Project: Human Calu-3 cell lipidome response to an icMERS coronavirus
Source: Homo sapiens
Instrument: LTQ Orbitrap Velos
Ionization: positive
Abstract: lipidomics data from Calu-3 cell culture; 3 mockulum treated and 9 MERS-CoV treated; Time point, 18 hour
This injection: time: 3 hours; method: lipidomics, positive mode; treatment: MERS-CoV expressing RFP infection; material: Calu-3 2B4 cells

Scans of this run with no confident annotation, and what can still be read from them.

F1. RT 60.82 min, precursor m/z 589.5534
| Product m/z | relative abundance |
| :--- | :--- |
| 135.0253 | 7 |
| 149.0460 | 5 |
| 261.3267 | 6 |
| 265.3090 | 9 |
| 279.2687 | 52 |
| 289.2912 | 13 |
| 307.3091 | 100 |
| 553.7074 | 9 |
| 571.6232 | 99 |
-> The ion is C39H73O3+. This scan alone may not settle the call. Much of the strong signal is not assigned to this ion.

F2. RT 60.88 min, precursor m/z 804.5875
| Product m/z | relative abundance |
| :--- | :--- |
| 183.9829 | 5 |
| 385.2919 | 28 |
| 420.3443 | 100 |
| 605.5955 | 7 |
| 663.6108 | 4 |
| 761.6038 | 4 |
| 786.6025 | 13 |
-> The ion is C47H83NO7P+. This scan alone may not settle the call.

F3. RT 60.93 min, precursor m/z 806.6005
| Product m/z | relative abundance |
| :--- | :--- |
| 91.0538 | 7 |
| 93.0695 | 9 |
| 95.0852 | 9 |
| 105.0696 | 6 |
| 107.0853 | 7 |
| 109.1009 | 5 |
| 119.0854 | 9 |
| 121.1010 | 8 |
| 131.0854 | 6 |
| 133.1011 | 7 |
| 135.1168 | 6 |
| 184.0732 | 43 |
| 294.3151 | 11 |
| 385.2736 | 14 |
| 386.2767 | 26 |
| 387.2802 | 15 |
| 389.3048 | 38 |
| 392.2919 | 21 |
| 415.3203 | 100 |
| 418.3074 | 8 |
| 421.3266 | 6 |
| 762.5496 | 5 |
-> Ion formula probably C47H85NO7P+.
Peaks:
91.0538 = C7H7+
93.0695 = C7H9+
95.0852 = C7H11+
105.0696 = C8H9+
107.0853 = C8H11+
109.1009 = C8H13+
119.0854 = C9H11+
121.1010 = C9H13+
131.0854 = C10H11+
133.1011 = C10H13+
135.1168 = C10H15+
184.0732 = C5H15NO4P+
294.3151 = C20H40N+
385.2736 = C25H37O3+
389.3048 = C25H41O3+
392.2919 = C20H43NO4P+
415.3203 = C27H43O3+
418.3074 = C22H45NO4P+

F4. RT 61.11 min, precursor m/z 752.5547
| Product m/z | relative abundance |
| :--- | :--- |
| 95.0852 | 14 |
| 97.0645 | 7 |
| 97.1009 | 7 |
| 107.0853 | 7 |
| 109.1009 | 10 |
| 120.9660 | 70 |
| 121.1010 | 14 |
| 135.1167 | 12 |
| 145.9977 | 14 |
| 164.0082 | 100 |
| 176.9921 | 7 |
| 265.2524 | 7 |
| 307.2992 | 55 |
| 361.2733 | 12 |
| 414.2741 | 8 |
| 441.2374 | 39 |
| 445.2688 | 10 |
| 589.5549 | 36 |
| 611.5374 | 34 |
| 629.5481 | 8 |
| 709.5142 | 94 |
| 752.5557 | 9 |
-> Losses from the precursor: C2H8NO4P to 611.5374. Low-mass fragments fit 135.1167 C10H15+, 121.1010 C9H13+, 109.1009 C8H13+, 107.0853 C8H11+, 97.1009 C7H13+, 97.0645 C6H9O+, 95.0852 C7H11+.

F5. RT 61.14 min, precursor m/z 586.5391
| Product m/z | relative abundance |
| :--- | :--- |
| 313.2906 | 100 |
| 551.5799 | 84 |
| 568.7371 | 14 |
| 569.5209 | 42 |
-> The ion is C35H72NO5+. This scan alone may not settle the call.

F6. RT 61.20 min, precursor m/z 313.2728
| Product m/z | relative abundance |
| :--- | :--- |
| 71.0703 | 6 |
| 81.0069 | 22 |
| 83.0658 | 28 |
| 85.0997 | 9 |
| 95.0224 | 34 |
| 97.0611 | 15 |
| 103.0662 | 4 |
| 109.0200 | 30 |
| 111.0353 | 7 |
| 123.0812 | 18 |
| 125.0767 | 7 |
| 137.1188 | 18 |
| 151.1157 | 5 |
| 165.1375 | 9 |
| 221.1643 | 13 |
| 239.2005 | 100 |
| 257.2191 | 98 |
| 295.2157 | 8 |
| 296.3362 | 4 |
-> Ion formula probably C19H37O3+.

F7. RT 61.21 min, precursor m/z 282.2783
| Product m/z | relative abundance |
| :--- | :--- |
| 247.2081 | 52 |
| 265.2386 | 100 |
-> Ion formula probably C18H36NO+.

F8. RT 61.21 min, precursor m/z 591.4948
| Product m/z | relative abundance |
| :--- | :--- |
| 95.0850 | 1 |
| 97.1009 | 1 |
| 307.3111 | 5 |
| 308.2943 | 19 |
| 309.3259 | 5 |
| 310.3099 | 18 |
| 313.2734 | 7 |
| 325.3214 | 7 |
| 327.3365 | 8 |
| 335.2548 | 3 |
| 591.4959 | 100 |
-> Ion formula probably C35H68NaO5+.

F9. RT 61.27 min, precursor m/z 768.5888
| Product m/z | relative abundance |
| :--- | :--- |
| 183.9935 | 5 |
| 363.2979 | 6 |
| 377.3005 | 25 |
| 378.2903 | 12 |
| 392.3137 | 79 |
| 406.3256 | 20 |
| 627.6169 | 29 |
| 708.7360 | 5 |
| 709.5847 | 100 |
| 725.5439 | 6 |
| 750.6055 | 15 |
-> Ion formula probably C44H83NO7P+. This scan alone may not settle the call.

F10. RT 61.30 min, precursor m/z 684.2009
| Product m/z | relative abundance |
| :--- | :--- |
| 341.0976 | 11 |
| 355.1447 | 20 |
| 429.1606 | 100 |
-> Reads as siloxane background ion. This scan alone may not settle the call.

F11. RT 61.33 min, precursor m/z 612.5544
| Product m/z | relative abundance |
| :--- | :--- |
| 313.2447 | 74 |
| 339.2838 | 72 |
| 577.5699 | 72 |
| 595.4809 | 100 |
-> The ion is C37H74NO5+. Much of the strong signal is not assigned to this ion.

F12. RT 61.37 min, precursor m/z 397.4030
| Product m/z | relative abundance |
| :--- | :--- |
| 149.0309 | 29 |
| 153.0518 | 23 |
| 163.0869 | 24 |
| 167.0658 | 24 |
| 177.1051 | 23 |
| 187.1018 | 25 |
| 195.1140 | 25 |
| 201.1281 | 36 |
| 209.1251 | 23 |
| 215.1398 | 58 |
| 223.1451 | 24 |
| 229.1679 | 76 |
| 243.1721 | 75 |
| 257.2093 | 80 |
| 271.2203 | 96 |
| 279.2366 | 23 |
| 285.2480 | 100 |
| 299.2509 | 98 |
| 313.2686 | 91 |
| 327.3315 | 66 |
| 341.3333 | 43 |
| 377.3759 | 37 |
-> Ion formula probably C26H53O2+. Much of the strong signal is not assigned to this ion.

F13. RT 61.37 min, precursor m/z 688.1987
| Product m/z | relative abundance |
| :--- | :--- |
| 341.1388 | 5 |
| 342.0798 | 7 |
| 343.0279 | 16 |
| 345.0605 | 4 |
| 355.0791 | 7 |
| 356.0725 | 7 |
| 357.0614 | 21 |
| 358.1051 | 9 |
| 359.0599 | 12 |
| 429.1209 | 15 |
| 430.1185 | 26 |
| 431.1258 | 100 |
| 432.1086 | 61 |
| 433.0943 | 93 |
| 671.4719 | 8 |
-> Tentative formulas, best first: C34H35NNaO13+ 0.17.

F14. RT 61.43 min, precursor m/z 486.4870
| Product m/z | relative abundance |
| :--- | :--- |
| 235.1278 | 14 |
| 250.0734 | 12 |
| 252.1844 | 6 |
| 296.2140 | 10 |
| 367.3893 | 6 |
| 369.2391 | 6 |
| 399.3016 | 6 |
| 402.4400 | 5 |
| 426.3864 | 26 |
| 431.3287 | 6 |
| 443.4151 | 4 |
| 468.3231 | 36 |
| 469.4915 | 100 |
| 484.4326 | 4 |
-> Ion formula probably C30H64NO3+.

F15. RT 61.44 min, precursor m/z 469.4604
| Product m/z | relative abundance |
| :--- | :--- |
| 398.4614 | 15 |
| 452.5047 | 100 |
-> Ion formula probably C30H61O3+. This scan alone may not settle the call. Much of the strong signal is not assigned to this ion.

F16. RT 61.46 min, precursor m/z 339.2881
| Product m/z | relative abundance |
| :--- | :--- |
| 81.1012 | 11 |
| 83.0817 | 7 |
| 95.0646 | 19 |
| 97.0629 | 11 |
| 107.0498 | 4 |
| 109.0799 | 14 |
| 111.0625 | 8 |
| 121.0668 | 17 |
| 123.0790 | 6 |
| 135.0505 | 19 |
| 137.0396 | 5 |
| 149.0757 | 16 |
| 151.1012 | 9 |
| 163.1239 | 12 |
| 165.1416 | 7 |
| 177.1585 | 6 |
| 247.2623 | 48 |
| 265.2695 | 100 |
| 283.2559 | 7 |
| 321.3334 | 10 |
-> The ion is C21H39O3+. This scan alone may not settle the call.

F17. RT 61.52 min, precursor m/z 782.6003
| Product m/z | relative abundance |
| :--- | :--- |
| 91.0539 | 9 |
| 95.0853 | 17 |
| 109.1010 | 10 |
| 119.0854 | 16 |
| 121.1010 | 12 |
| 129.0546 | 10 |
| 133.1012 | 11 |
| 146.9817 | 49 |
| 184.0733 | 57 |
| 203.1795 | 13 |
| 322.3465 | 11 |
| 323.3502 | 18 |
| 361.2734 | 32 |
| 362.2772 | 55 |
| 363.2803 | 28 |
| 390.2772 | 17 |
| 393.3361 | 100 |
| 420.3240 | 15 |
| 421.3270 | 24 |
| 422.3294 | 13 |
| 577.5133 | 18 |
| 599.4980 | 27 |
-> Low-mass fragments fit 133.1012 C10H13+, 129.0546 C6H9O3+, 121.1010 C9H13+, 119.0854 C9H11+, 109.1010 C8H13+, 95.0853 C7H11+, 91.0539 C7H7+.

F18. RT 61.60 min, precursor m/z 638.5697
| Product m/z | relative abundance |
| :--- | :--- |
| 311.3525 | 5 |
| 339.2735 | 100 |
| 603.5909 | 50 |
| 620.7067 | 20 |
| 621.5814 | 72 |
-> Ion formula probably C39H76NO5+. This scan alone may not settle the call. Much of the strong signal is not assigned to this ion.

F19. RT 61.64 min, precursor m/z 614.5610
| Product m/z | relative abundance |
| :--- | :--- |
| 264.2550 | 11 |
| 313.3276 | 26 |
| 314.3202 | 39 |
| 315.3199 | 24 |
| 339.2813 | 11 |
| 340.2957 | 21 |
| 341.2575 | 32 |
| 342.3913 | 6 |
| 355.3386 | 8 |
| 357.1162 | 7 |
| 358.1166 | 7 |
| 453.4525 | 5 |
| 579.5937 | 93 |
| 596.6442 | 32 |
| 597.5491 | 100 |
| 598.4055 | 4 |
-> Reads as inorganic or metal-containing ion. This scan alone may not settle the call.

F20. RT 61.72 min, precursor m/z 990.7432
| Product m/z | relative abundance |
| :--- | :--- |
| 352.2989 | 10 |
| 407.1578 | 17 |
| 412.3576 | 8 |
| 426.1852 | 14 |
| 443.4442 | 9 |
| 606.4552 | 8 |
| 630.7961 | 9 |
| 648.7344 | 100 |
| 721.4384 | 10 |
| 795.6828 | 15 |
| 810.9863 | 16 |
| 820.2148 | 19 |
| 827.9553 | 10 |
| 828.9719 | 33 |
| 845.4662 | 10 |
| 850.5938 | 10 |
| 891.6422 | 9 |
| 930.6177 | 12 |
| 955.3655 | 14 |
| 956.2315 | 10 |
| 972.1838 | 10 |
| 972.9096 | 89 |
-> Ion formula probably C54H104NO14+. This ion alone may not settle the call.

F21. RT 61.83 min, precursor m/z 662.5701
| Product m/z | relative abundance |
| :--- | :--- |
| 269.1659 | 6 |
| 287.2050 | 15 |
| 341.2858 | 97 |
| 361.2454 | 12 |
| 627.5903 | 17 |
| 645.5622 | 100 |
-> Ion formula probably C41H76NO5+. This scan alone may not settle the call. Much of the strong signal is not assigned to this ion.

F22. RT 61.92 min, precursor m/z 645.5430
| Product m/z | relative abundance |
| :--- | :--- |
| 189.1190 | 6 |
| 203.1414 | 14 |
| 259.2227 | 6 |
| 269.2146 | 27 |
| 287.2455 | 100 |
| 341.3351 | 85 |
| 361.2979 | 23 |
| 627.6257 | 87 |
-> Ion formula probably C41H73O5+. This scan alone may not settle the call. Much of the strong signal is not assigned to this ion.
